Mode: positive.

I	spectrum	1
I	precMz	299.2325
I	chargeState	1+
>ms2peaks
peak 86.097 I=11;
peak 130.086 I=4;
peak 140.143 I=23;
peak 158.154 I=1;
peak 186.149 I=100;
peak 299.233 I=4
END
Ranked ion formulas (unconfirmed): C16H31N2O3+ (100% of fragment height). Top candidate: [M+H]+ of C16H30N2O3. Under C16H31N2O3+: peaks explained: 186.149 C10H20NO2+, 140.143 C9H18N+, 130.086 C6H12NO2+, 86.097 C5H12N+. tR 201 s.

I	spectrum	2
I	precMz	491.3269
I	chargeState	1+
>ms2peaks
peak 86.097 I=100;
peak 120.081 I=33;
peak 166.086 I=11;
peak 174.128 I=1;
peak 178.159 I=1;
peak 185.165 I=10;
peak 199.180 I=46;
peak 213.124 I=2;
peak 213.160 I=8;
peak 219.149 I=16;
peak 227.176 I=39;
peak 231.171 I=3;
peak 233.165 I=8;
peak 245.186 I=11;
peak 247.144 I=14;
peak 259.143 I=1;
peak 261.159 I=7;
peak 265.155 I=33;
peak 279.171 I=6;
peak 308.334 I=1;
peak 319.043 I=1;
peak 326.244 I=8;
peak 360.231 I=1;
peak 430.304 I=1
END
Ranked ion formulas (unconfirmed): C31H43N2O3+ (95% of fragment height). Fragments with one fitting formula: 120.081 C8H10N+, 86.097 C5H12N+. Commonly read as 120.081 (phenylalanine immonium), 86.097 (leucine or isoleucine immonium), though other structures fit. tR 185 s.

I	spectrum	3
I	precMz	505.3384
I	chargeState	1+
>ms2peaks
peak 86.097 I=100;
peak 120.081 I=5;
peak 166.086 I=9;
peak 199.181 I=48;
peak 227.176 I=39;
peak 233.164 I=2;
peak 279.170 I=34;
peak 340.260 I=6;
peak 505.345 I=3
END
[M+H]+ of C27H44N4O5; a weak lead is CC(C)CC(N)C(=O)NC(CC(C)C)C(=O)NC(CC(C)C)C(=O)NC(Cc1ccccc1)C(=O)O or something close to it. Class: Polypeptides. Confidence 0.52. tR 200 s.
Assigned peaks: 505.345: C27H45N4O5+ (precursor) | 340.260: C18H34N3O3+ (C9H11NO2 lost) | 279.170: C15H23N2O3+ | 227.176: C12H23N2O2+ | 199.181: C11H23N2O+ | 166.086: C9H12NO2+ | 120.081: C8H10N+ | 86.097: C5H12N+
Possible structures for C27H44N4O5 [M+H]+ (probability): 0.16 CC(C)CC(N)C(=O)NC(CC(C)C)C(=O)NC(CC(C)C)C(=O)NC(Cc1ccccc1)C(=O)O | 0.06 CCC(C)C(N)C(=O)NC(C(=O)NC(C(=O)NC(Cc1ccccc1)C(=O)O)C(C)CC)C(C)CC | 0.78 something else

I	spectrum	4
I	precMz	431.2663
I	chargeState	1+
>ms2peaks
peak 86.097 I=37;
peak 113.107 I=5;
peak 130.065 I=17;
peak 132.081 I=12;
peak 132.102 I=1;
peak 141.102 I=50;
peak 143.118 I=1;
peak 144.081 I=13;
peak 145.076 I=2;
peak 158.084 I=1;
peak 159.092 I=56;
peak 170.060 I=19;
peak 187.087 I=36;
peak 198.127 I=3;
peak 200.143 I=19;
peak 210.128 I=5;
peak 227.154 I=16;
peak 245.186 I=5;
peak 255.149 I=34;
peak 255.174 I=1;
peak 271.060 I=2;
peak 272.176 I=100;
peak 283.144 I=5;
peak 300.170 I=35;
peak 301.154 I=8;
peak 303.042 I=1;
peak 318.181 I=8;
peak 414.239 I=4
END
[M+H]+ of C23H34N4O4; a weak lead is CCC(C)C(NC(=O)C(N)Cc1c[nH]c2ccccc12)C(=O)NC(CC(C)C)C(=O)O or something close to it. Confidence 0.53. tR 185 s.
Assigned peaks: 414.239: C23H32N3O4+ (NH3 lost) | 318.181: C17H24N3O3+ (C6H11NO lost) | 301.154: C17H21N2O3+ (C6H14N2O lost) | 300.170: C17H22N3O2+ (C6H13NO2 lost) | 283.144: C17H19N2O2+ (C6H16N2O2 lost) | 272.176: C16H22N3O+ (C7H13NO3 lost) | 255.149: C16H19N2O+ (C7H16N2O3 lost) | 245.186: C12H25N2O3+ (C11H10N2O lost) | 227.154: C15H19N2+ | 210.128: C15H16N+ | 200.143: C14H18N+ | 187.087: C11H11N2O+ | 170.060: C11H8NO+ | 159.092: C10H11N2+ | 144.081: C10H10N+ | 141.102: C7H13N2O+ | 132.081: C9H10N+ | 130.065: C9H8N+ | 113.107: C6H13N2+ | 86.097: C5H12N+
Possible structures for C23H34N4O4 [M+H]+ (probability): 0.13 CCC(C)C(NC(=O)C(N)Cc1c[nH]c2ccccc12)C(=O)NC(CC(C)C)C(=O)O | 0.11 CCC(C)C(NC(=O)C(CC(C)C)NC(=O)C(N)Cc1c[nH]c2ccccc12)C(=O)O | 0.09 CCC(C)C(NC(=O)C(NC(=O)C(N)Cc1c[nH]c2ccccc12)C(C)CC)C(=O)O | 0.09 CC(C)CC(NC(=O)C(CC(C)C)NC(=O)C(N)Cc1c[nH]c2ccccc12)C(=O)O | 0.58 something else

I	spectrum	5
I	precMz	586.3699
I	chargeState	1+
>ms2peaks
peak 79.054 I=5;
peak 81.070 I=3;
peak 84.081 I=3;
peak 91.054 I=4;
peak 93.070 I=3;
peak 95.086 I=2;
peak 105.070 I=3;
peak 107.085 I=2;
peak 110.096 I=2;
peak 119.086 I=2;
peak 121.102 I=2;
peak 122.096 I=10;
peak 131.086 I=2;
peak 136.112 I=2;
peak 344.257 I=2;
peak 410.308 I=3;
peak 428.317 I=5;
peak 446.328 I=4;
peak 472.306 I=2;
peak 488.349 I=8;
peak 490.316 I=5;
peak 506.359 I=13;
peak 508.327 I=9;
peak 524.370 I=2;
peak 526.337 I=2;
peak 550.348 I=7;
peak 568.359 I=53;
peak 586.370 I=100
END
Ranked ion formulas (unconfirmed): C29H52N3O9+ (100% of fragment height). Top candidate: [M+H]+ of C29H51N3O9. Under C29H52N3O9+: fragment formulas: 568.359 C29H50N3O8+, 550.348 C29H48N3O7+, 524.370 C28H50N3O6+, 508.327 C28H46NO7+, 506.359 C28H48N3O5+, 490.316 C28H44NO6+, 488.349 C28H46N3O4+, 446.328 C27H44NO4+, 428.317 C27H42NO3+, 410.308 C27H40NO2+, 344.257 C22H34NO2+, 131.086 C10H11+, 122.096 C8H12N+, 119.086 C9H11+, 107.085 C8H11+, 105.070 C8H9+, 95.086 C7H11+, 93.070 C7H9+, 91.054 C7H7+, 84.081 C5H10N+, 81.070 C6H9+, 79.054 C6H7+. Mass differences fit H2O to 568.359, 2 H2O to 550.348. tR 195 s.

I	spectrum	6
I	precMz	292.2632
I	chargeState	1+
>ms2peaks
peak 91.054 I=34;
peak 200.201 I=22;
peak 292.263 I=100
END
Ion C19H34NO+, likely [M+H]+ of C19H33NO; structure open. Class: Benzene and substituted derivatives. Confidence 0.85. tR 198 s.
Assigned peaks: 292.263: C19H34NO+ (precursor) | 200.201: C12H26NO+ (C7H8 lost) | 91.054: C7H7+

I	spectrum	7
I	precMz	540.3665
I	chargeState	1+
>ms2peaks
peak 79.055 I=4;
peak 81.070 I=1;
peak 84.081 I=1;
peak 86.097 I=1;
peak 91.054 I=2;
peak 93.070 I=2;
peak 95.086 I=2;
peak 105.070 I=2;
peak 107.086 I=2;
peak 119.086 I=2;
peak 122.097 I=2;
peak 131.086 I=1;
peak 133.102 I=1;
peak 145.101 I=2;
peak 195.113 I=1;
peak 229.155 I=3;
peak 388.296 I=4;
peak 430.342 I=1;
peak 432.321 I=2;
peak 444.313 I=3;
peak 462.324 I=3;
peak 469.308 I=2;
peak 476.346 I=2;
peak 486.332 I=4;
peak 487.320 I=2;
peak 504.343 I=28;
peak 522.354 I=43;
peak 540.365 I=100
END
Ranked ion formulas (unconfirmed): C28H50N3O7+ (97% of fragment height); C31H51NNaO5+ (95% of fragment height). Mass differences fit H2O to 522.354. Fragments with one fitting formula: 122.097 C8H12N+, 107.086 C8H11+, 93.070 C7H9+, 79.055 C6H7+. tR 200 s.

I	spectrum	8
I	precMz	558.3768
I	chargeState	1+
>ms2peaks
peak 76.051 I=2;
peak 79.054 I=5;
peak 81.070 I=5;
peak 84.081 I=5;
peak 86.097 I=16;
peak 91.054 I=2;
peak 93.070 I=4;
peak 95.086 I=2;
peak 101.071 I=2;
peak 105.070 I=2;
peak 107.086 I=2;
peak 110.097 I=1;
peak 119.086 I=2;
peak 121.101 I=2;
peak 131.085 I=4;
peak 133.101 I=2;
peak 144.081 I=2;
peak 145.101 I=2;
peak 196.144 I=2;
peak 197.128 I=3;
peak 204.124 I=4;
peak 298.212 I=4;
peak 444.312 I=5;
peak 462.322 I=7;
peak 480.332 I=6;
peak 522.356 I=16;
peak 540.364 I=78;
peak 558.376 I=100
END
Ion formula probably C31H53NNaO6+. Confidence 0.58. tR 195 s.
Assigned peaks: 558.376: C31H53NNaO6+ (precursor) | 540.364: C31H51NNaO5+ (H2O lost) | 462.322: C27H44NO5+ (C4H9NaO lost) | 444.312: C27H42NO4+ (C4H11NaO2 lost) | 204.124: C9H18NO4+ | 131.085: C10H11+ | 93.070: C7H9+ | 86.097: C5H12N+ | 84.081: C5H10N+ | 81.070: C6H9+ | 79.054: C6H7+

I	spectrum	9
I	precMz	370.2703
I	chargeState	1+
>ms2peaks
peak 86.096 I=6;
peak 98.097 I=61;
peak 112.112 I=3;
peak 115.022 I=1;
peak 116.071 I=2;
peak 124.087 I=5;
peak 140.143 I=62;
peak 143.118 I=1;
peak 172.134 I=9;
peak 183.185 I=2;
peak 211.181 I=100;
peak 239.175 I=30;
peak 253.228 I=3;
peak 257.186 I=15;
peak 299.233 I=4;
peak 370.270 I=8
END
Ion formula probably C19H36N3O4+. This scan alone may not settle the call. Confidence 0.78. tR 191 s.
Assigned peaks: 370.270: C19H36N3O4+ (precursor) | 257.186: C13H25N2O3+ (C6H11NO lost) | 239.175: C13H23N2O2+ (C6H13NO2 lost) | 211.181: C12H23N2O+ (C7H13NO3 lost) | 172.134: C9H18NO2+ (C10H18N2O2 lost) | 140.143: C9H18N+ | 124.087: C6H10N3+ | 98.097: C6H12N+ | 86.096: C5H12N+

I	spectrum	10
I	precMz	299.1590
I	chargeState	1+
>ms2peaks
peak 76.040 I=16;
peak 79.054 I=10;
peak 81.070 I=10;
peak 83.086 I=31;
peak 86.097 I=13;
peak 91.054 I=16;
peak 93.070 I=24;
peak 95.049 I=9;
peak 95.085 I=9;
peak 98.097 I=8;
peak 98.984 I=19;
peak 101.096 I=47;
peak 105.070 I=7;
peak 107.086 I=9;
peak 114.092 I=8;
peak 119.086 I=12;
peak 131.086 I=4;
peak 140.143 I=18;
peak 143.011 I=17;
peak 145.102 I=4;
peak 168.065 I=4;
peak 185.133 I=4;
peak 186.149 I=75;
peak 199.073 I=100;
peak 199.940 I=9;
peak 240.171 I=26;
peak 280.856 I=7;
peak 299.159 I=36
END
Fragments with one fitting formula: 140.143 C9H18N+, 119.086 C9H11+, 114.092 C6H12NO+, 107.086 C8H11+, 105.070 C8H9+, 101.096 C6H13O+, 98.097 C6H12N+, 95.085 C7H11+, 95.049 C6H7O+, 93.070 C7H9+, 91.054 C7H7+, 86.097 C5H12N+, 83.086 C6H11+, 81.070 C6H9+, 79.054 C6H7+, 76.040 C2H6NO2+. Commonly read as 91.054 (benzyl or tropylium), though other structures fit. tR 197 s.

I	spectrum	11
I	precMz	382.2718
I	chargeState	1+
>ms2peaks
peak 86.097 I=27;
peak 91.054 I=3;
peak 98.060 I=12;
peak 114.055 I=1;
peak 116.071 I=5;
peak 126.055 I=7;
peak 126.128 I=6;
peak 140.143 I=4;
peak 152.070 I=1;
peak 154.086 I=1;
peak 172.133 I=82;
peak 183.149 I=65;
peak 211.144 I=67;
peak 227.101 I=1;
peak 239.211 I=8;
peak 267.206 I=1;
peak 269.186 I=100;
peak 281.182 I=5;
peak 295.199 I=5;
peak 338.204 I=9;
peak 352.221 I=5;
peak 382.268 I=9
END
Ion formula probably C20H36N3O4+. This scan alone may not settle the call. Confidence 0.70. tR 189 s.
Assigned peaks: 382.268: C20H36N3O4+ (precursor) | 269.186: C14H25N2O3+ (C6H11NO lost) | 239.211: C14H27N2O+ (C6H9NO3 lost) | 211.144: C11H19N2O2+ (C9H17NO2 lost) | 183.149: C10H19N2O+ (C10H17NO3 lost) | 172.133: C9H18NO2+ | 140.143: C9H18N+ | 126.128: C8H16N+ | 126.055: C6H8NO2+ | 116.071: C5H10NO2+ | 98.060: C5H8NO+ | 86.097: C5H12N+
Possible structures for C20H35N3O4 [M+H]+ (probability): 0.11 CCC(C)C(NC(=O)C(N)CC1CCCCC1)C(=O)N1CCCC1C(=O)O | 0.89 something else

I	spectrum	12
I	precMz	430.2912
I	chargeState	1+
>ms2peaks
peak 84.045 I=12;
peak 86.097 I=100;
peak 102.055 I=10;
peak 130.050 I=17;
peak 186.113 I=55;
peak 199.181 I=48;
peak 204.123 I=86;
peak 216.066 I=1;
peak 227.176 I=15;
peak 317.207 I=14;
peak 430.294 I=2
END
Ranked ion formulas (unconfirmed): C21H40N3O6+ (100% of fragment height). Top candidate: [M+H]+ of C21H39N3O6. Under C21H40N3O6+: assigned ions: 317.207 C15H29N2O5+, 227.176 C12H23N2O2+, 204.123 C9H18NO4+, 199.181 C11H23N2O+, 186.113 C9H16NO3+, 130.050 C5H8NO3+, 102.055 C4H8NO2+, 86.097 C5H12N+, 84.045 C4H6NO+. tR 197 s.

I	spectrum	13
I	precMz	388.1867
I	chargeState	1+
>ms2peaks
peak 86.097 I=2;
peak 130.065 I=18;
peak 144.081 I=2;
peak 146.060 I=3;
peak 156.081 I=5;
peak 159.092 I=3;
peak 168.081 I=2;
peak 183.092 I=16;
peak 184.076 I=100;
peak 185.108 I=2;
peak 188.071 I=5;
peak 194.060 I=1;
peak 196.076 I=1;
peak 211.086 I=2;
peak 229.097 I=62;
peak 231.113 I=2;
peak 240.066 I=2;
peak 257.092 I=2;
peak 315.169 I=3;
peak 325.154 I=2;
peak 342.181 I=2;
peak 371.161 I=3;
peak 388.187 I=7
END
Ranked ion formulas (unconfirmed): C20H26N3O5+ (97% of fragment height). Top candidate: [M+H]+ of C20H25N3O5. Under C20H26N3O5+: assigned ions: 229.097 C13H13N2O2+, 188.071 C11H10NO2+, 184.076 C12H10NO+, 183.092 C12H11N2+, 156.081 C11H10N+, 130.065 C9H8N+. tR 196 s.

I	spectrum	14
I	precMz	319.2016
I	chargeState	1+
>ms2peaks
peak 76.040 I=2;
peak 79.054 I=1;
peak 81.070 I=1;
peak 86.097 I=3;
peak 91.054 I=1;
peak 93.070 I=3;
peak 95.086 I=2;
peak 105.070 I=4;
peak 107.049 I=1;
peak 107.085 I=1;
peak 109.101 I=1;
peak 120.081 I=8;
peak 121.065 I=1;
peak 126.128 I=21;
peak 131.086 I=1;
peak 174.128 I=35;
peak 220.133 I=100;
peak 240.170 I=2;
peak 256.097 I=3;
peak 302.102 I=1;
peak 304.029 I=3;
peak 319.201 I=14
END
Ion formula probably C18H27N2O3+. Confidence 0.54. tR 186 s.
Assigned peaks: 319.201: C18H27N2O3+ (precursor) | 220.133: C13H18NO2+ (C5H9NO lost) | 174.128: C12H16N+ (C6H11NO3 lost) | 126.128: C8H16N+ (C10H11NO3 lost) | 120.081: C8H10N+ (C10H17NO3 lost)

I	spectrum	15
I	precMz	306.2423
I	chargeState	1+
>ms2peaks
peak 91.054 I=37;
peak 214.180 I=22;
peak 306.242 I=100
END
Ion C19H32NO2+, likely [M]+ of C19H32NO2; structure open. Confidence 0.87. tR 196 s.
Assigned peaks: 306.242: C19H32NO2+ (precursor) | 214.180: C12H24NO2+ (C7H8 lost) | 91.054: C7H7+
Possible structures (probability): 0.16 C[N+](C)(CCCCCCCCCC(=O)O)Cc1ccccc1 as [M]+ (in silico) | 0.03 O=C(O)CCCCCCCCCCCNCc1ccccc1 as [M+H]+ (in silico) | 0.81 something else

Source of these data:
Source: Amycolatopsis
Instrument: Q-Exactive
Study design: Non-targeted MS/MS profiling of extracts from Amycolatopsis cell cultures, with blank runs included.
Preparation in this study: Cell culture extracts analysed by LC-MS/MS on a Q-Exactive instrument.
This injection: method: Q-Exactive LC-MS/MS; material: cell culture extract
Project: Amycolatopsis Extracts
